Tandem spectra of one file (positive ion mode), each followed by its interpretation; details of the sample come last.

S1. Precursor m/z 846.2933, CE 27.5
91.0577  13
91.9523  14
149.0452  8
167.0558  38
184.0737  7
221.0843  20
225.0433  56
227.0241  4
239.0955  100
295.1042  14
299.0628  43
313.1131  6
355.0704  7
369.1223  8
Likely siloxane background ion. Estimated probability 0.95. Retention time: 973 s.

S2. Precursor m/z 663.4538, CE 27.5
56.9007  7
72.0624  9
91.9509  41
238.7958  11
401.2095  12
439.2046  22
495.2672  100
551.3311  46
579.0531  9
[M+H]+ of C42H63O4P; probably Tris(2,4-di-tert-butylphenyl)phosphate, CC(C)(C)c1ccc(OP(=O)(Oc2ccc(C(C)(C)C)cc2C(C)(C)C)Oc2ccc(C(C)(C)C)cc2C(C)(C)C)c(C(C)(C)C)c1 or a near isomer. Estimated probability 0.85. Retention time: 966 s.
Peak formulas, by exact mass: 439.2046 = C26H32O4P+; 495.2672 = C30H40O4P+; 551.3311 = C34H48O4P+
Structure candidates for C42H63O4P [M+H]+, most likely first: Tris(2,4-di-tert-butylphenyl)phosphate, CC(C)(C)c1ccc(OP(=O)(Oc2ccc(C(C)(C)C)cc2C(C)(C)C)Oc2ccc(C(C)(C)C)cc2C(C)(C)C)c(C(C)(C)C)c1 0.38; tris(3,5-ditert-butylphenyl) phosphate, CC(C)(C)c1cc(OP(=O)(Oc2cc(C(C)(C)C)cc(C(C)(C)C)c2)Oc2cc(C(C)(C)C)cc(C(C)(C)C)c2)cc(C(C)(C)C)c1 0.04; not listed 0.58

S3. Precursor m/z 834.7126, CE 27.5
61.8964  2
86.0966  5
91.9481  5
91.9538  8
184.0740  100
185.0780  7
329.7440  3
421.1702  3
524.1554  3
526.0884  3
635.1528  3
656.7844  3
A weak lead: PC O-39:1, C47H94NO7P, [M+NH4]+. What was isolated is the M+1 isotope of that ion. Estimated probability 0.67. Retention time: 964 s.

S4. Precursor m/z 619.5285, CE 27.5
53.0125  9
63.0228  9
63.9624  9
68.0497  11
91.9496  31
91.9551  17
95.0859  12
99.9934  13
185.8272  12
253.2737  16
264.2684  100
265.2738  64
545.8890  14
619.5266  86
Fragments with one fitting formula: 95.0859 C7H11+, 68.0497 C4H6N+, 63.0228 C5H3+, 53.0125 C2HN2+. Retention time: 980 s.

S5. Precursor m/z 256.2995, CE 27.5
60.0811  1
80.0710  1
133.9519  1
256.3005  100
Ion formula C17H38N+; adduct and structure open. Retention time: 962 s.

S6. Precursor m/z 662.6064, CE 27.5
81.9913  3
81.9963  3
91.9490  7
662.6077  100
Ion formula C40H81NNaO4+; adduct and structure open. This ion alone may not settle the call. Retention time: 954 s.

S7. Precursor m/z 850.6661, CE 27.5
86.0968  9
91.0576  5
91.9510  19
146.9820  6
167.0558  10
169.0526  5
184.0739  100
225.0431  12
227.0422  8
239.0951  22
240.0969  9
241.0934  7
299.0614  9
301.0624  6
Likely the lipid PC O-42:5 (C50H92NO7P, [M+H]+). Estimated probability 0.73. The spectrum may be mixed. Retention time: 970 s.
Peak formulas, by exact mass: 86.0968 = C5H12N+; 184.0739 = C5H15NO4P+; 225.0431 = C13H7NO3+•; 239.0951 = C15H13NO2+•; 301.0624 = C16H14O4P+

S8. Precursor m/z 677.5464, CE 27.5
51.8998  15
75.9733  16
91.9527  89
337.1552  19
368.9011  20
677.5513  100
Likely inorganic or metal-containing ion. Estimated probability 0.65. Retention time: 960 s.

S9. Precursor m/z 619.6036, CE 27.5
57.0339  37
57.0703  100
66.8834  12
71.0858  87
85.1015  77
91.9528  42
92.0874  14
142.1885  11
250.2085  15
Tentative formulas, best first: C41H79O3+ 0.53. Top candidate: [M+H]+ of C41H78O3. Assuming C41H79O3+: fragment formulas: 85.1015 C6H13+, 71.0858 C5H11+, 57.0703 C4H9+, 57.0339 C3H5O+. Retention time: 952 s.

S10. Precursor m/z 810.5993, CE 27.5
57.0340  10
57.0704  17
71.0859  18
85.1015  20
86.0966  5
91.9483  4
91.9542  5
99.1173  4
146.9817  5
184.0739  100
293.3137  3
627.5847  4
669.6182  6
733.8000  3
Ion C46H85NO8P+, likely [M+H]+ of C46H84NO8P; structure open. Estimated probability 0.88. The spectrum may be mixed. Retention time: 968 s.
Peak formulas, by exact mass: 57.0340 = C3H5O+; 57.0704 = C4H9+; 71.0859 = C5H11+; 85.1015 = C6H13+; 86.0966 = C5H12N+; 99.1173 = C7H15+; 184.0739 = C5H15NO4P+; 669.6182 = C45H81O3+

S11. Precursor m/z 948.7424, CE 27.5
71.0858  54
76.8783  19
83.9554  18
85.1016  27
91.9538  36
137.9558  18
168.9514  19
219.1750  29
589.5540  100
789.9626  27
Fragments with one fitting formula: 85.1016 C6H13+, 71.0858 C5H11+. Retention time: 962 s.

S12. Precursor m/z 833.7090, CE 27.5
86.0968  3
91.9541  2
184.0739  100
Ion C47H98N2O7P+, likely [M+H]+ of C47H97N2O7P; structure open. Estimated probability 0.83. Retention time: 956 s.
Peak formulas, by exact mass: 184.0739 = C5H15NO4P+

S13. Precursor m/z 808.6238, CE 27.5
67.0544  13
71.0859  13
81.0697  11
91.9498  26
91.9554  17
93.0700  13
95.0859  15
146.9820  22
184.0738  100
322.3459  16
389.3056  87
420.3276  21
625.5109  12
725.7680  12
Fragments with one fitting formula: 95.0859 C7H11+, 93.0700 C7H9+, 81.0697 C6H9+, 71.0859 C5H11+, 67.0544 C5H7+. Retention time: 952 s.

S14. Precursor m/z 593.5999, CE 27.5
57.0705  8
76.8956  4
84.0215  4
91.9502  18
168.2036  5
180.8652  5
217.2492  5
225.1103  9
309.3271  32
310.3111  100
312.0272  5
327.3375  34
[M+H]+ of C38H76N2O2; probably CCCCCCCCCCCCCCCCCC(=O)NCCNC(=O)CCCCCCCCCCCCCCCCC or a near isomer. Estimated probability 0.72. Retention time: 950 s.
Peak formulas, by exact mass: 57.0705 = C4H9+; 309.3271 = C20H41N2+; 310.3111 = C20H40NO+; 327.3375 = C20H43N2O+
Structure candidates for C38H76N2O2 [M+H]+, most likely first: CCCCCCCCCCCCCCCCCC(=O)NCCNC(=O)CCCCCCCCCCCCCCCCC 0.72; not listed 0.28

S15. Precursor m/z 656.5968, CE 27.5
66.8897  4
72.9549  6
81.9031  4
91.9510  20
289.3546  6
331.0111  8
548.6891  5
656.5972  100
Likely inorganic or metal-containing ion. Estimated probability 0.65. Retention time: 951 s.

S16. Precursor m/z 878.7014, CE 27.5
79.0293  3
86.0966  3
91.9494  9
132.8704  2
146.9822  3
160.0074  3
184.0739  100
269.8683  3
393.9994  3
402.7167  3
Ion C52H97NO7P+, likely [M+H]+ of C52H96NO7P; structure open. Estimated probability 0.83. Retention time: 954 s.
Peak formulas, by exact mass: 184.0739 = C5H15NO4P+

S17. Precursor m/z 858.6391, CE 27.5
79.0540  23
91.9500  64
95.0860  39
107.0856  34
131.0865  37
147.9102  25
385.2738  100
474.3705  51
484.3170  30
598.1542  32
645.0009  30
Tentative composition C51H89NO7P+. Likely class: Glycerophospholipids. Estimated probability 0.59. Retention time: 950 s.
Peak formulas, by exact mass: 79.0540 = C6H7+; 95.0860 = C7H11+; 107.0856 = C8H11+; 131.0865 = C10H11+; 474.3705 = C26H53NO4P+; 484.3170 = C26H47NO5P+

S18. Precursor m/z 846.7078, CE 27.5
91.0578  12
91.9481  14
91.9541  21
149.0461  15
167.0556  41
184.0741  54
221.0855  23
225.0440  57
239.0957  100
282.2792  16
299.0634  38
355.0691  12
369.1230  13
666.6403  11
Likely siloxane background ion. Estimated probability 0.95. The spectrum may be mixed. Retention time: 962 s.

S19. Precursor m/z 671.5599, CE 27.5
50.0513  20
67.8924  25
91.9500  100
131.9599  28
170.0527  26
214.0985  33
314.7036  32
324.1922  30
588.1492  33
Tentative composition C41H76NaO5+. This ion alone may not settle the call. Much of the strong signal is not assigned to this ion. Retention time: 980 s.

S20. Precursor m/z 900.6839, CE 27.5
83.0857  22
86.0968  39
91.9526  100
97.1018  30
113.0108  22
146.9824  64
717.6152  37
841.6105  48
Tentative composition C52H96NNaO7P+. This ion alone may not settle the call. Estimated probability 0.80. Retention time: 983 s.
Peak formulas, by exact mass: 83.0857 = C6H11+; 86.0968 = C5H12N+; 97.1018 = C7H13+; 113.0108 = C4H3NO3+•; 146.9824 = C2H5NaO4P+; 841.6105 = C49H87NaO7P+ (loss of C3H9N)

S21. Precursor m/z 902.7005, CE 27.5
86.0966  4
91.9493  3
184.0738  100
Ion C54H97NO7P+, likely [M+H]+ of C54H96NO7P; structure open. Estimated probability 0.83. Retention time: 956 s.
Peak formulas, by exact mass: 86.0966 = C5H12N+; 184.0738 = C5H15NO4P+

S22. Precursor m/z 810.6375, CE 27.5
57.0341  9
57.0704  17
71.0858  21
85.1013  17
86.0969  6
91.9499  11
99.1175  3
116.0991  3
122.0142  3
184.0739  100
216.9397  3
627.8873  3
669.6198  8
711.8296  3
Tentative composition C47H89NO7P+. Estimated probability 0.72. Retention time: 969 s.
Peak formulas, by exact mass: 57.0341 = C3H5O+; 57.0704 = C4H9+; 71.0858 = C5H11+; 85.1013 = C6H13+; 86.0969 = C5H12N+; 184.0739 = C5H15NO4P+; 669.6198 = C45H81O3+

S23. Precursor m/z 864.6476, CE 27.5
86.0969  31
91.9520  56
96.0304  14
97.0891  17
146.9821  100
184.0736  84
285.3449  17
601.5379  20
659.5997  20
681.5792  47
Tentative composition C50H91NO8P+. Estimated probability 0.65. Retention time: 954 s.
Peak formulas, by exact mass: 86.0969 = C5H12N+; 96.0304 = CH6NO4+; 184.0736 = C5H15NO4P+; 659.5997 = C43H79O4+

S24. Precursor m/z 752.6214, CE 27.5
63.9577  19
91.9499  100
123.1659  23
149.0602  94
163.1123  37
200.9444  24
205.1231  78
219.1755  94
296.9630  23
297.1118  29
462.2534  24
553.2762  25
Tentative composition C48H82NO5+. A better scan would help confirm this. Estimated probability 0.75. Retention time: 950 s.
Peak formulas, by exact mass: 149.0602 = C9H9O2+; 163.1123 = C11H15O+; 205.1231 = C13H17O2+; 219.1755 = C15H23O+; 297.1118 = C18H17O4+

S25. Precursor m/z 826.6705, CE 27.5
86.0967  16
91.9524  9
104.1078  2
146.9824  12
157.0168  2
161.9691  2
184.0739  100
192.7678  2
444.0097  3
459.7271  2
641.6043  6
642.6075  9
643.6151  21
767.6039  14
Ion C48H93NO7P+, likely [M+H]+ of C48H92NO7P; structure open. A better scan would help confirm this. Estimated probability 0.79. Retention time: 956 s.
Peak formulas, by exact mass: 86.0967 = C5H12N+; 184.0739 = C5H15NO4P+

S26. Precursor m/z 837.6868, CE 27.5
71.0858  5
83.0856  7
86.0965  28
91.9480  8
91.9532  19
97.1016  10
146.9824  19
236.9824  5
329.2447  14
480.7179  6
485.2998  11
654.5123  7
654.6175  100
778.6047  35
Likely the lipid SM 42:1;O2 (C47H95N2O6P, [M+Na]+). Estimated probability 0.80. Retention time: 986 s.
Peak formulas, by exact mass: 71.0858 = C5H11+; 83.0856 = C6H11+; 86.0965 = C5H12N+; 97.1016 = C7H13+; 146.9824 = C2H5NaO4P+; 485.2998 = C24H47NaO6P+

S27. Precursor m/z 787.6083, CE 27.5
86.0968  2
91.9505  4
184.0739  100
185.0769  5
Tentative composition C44H85NO8P+. What was isolated is the M+1 isotope of that ion. Estimated probability 0.84. The spectrum may be mixed. Retention time: 952 s.

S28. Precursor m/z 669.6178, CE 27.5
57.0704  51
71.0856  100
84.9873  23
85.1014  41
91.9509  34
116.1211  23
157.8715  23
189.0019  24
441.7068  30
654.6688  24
Fragments with one fitting formula: 85.1014 C6H13+, 71.0856 C5H11+, 57.0704 C4H9+. Tentative formulas, best first: C45H81O3+ 0.17. Retention time: 962 s.

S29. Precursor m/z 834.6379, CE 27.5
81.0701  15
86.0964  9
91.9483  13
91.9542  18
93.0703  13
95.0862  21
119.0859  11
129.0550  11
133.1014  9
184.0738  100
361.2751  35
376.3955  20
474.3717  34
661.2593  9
Tentative composition C49H89NO7P+. Estimated probability 0.70. Retention time: 975 s.
Peak formulas, by exact mass: 81.0701 = C6H9+; 86.0964 = C5H12N+; 93.0703 = C7H9+; 95.0862 = C7H11+; 119.0859 = C9H11+; 129.0550 = C6H9O3+; 133.1014 = C10H13+; 184.0738 = C5H15NO4P+; 361.2751 = C23H37O3+; 376.3955 = C26H50N+; 474.3717 = C26H53NO4P+

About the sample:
Species: Mus musculus
Mass spectrometer: Thermo Q Exactive Orbitrap
Study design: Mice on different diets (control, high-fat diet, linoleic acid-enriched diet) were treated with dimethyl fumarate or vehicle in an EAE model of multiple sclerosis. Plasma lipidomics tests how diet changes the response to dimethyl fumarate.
Run details: treatment: dimethyl fumarate; medium: control diet; material: blood plasma; sample source: Plasma; chromatography: Reversed phase; Thermo Acclaim C30 (150 x 2.1mm,3um)
Dataset: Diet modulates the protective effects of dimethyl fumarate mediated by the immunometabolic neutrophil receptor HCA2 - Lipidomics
